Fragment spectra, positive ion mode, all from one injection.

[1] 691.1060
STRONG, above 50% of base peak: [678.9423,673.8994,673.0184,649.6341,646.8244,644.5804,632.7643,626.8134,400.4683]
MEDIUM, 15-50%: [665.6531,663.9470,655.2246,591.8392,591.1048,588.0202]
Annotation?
Reads as inorganic or metal-containing ion. Confidence 0.65. RT 38.8 min. Collision energy 35.

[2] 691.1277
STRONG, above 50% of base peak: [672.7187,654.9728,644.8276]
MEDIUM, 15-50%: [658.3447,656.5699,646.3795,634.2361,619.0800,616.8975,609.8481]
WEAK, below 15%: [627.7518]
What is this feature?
Reads as inorganic or metal-containing ion. Confidence 0.65. RT 38.8 min. Collision energy 35.

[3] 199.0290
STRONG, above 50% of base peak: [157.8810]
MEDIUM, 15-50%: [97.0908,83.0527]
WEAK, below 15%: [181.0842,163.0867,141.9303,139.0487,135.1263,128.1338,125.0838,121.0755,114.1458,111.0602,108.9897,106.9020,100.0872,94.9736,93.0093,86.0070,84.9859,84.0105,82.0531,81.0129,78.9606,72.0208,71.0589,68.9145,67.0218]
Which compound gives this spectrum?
No confident formula. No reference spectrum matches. The spectrum may be mixed. RT 39.0 min. Collision energy 35.

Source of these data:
Instrument: LTQ-FT (Thermo Fisher Scientific)
Run details: a blank or control run
Data set: LC-MS analysis of parsley
